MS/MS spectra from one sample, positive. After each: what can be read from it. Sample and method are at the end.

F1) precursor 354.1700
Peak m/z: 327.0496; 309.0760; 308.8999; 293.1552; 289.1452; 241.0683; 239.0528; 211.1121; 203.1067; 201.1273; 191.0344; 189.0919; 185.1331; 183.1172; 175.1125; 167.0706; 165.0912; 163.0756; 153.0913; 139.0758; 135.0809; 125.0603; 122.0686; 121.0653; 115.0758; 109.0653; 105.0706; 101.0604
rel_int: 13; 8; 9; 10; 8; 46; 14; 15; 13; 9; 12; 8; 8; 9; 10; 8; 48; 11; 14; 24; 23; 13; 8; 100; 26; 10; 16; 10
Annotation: Ion formula probably C21H24NO4+. A better scan would help confirm this. (p = 0.83). RT = 7.7 min.
Annotated peaks: 293.1552: C20H21O2+ (CH3NO2 lost); 289.1452: C17H21O4+ (C4H3N lost); 211.1121: C15H15O+; 203.1067: C13H15O2+; 201.1273: C14H17O+; 191.0344: C10H7O4+; 189.0919: C12H13O2+; 185.1331: C14H17+; 183.1172: C14H15+; 175.1125: C12H15O+; 167.0706: C9H11O3+; 165.0912: C10H13O2+; 163.0756: C10H11O2+; 153.0913: C9H13O2+; 139.0758: C8H11O2+; 135.0809: C9H11O+; 125.0603: C7H9O2+; 121.0653: C8H9O+; 115.0758: C6H11O2+; 109.0653: C7H9O+; 105.0706: C8H9+; 101.0604: C5H9O2+

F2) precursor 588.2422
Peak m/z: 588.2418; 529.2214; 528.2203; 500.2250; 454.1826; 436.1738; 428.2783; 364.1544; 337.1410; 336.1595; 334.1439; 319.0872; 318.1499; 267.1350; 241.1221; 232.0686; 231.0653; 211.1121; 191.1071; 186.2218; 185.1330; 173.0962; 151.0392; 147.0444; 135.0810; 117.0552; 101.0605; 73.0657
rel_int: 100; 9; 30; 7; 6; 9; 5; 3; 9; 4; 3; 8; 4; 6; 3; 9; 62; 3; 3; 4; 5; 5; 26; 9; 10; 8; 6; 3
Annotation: Low-mass fragments fit 135.0810 C9H11O+, 117.0552 C5H9O3+, 101.0605 C5H9O2+, 73.0657 C4H9O+. RT = 7.7 min

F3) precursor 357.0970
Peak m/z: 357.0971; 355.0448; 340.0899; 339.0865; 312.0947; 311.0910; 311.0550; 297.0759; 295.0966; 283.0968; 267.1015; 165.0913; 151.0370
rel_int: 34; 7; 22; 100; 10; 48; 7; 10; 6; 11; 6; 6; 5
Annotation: C19H17O7+; most likely C19H16O7 as [M+H]+. No structure assigned. A better scan would help confirm this. (p = 0.72). RT = 7.7 min.
Annotated peaks: 357.0971: C19H17O7+ precursor; 339.0865: C19H15O6+ (H2O lost); 311.0550: C17H11O6+ (C2H6O lost); 297.0759: C17H13O5+ (C2H4O2 lost); 295.0966: C18H15O4+ (CH2O3 lost); 283.0968: C17H15O4+ (C2H2O3 lost); 267.1015: C17H15O3+ (C2H2O4 lost)

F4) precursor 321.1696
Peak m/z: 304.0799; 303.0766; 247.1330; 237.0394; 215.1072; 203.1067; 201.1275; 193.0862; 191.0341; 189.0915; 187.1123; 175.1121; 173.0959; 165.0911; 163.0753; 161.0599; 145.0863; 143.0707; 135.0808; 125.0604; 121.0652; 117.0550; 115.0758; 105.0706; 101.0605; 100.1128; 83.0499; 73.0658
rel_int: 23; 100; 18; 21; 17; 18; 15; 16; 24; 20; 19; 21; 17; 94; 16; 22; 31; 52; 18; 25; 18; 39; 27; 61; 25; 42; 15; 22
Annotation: Ion formula probably C18H25O5+. (p = 0.65). RT = 7.7 min.
Annotated peaks: 247.1330: C15H19O3+ (C3H6O2 lost); 215.1072: C14H15O2+; 203.1067: C13H15O2+; 201.1275: C14H17O+; 193.0862: C11H13O3+; 191.0341: C10H7O4+; 189.0915: C12H13O2+; 187.1123: C13H15O+; 175.1121: C12H15O+; 173.0959: C12H13O+; 165.0911: C10H13O2+; 163.0753: C10H11O2+; 161.0599: C10H9O2+; 145.0863: C7H13O3+; 143.0707: C7H11O3+; 135.0808: C9H11O+; 125.0604: C7H9O2+; 121.0652: C8H9O+; 117.0550: C5H9O3+; 115.0758: C6H11O2+; 105.0706: C8H9+; 101.0605: C5H9O2+; 83.0499: C5H7O+; 73.0658: C4H9O+

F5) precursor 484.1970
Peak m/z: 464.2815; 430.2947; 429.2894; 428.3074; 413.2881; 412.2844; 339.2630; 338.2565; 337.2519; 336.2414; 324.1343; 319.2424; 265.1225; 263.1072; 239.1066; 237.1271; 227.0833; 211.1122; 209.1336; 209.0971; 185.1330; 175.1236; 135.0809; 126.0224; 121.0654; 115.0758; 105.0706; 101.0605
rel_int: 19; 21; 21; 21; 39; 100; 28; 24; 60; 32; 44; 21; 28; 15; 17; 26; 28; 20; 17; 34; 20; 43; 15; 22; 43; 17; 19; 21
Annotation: Low-mass fragments fit 135.0809 C9H11O+, 121.0654 C8H9O+, 115.0758 C6H11O2+, 105.0706 C8H9+, 101.0605 C5H9O2+. RT = 7.8 min

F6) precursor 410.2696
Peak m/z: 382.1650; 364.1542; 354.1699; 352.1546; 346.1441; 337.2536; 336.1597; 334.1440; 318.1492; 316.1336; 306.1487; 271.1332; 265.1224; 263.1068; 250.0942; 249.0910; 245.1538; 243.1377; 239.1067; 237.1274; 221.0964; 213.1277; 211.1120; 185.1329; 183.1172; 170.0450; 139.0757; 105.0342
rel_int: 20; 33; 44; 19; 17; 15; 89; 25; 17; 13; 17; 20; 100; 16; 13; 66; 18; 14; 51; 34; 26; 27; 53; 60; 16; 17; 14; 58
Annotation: Unknown. RT = 7.8 min

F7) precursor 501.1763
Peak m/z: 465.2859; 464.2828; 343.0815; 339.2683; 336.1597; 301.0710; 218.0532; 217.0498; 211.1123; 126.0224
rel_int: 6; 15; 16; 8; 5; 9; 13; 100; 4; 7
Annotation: Ion formula probably C26H29O10+. Another ion of the same compound would help confirm this. (p = 0.63). RT = 7.8 min.
Annotated peaks: 343.0815: C18H15O7+; 301.0710: C16H13O6+; 217.0498: C12H9O4+; 211.1123: C15H15O+

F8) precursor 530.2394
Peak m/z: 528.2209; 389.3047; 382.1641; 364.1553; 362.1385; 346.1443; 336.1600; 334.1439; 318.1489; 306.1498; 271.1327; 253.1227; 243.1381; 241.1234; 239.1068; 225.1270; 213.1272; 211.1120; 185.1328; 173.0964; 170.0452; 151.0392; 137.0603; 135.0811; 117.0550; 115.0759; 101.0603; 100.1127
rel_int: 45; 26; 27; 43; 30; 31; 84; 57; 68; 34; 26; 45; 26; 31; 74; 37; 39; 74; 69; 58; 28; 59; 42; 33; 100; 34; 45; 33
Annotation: Low-mass fragments fit 135.0811 C9H11O+, 117.0550 C5H9O3+, 115.0759 C6H11O2+, 101.0603 C5H9O2+, 100.1127 C6H14N+. Candidate ion formulas, none certain: C28H36NO9+ 0.49. RT = 7.9 min

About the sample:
Organism: Fusarium fujikuroi
Instrument: Q Exactive
Sample: medium: low-nitrogen ICI medium (6 mM NH4NO3); material: culture extract; treatment: conditioned medium of R. solanacearum ΔrmyA mutant (no ralsolamycin)
Dataset: Fusarium
Keywords: Co-Culture 10% ICI 100% ICI
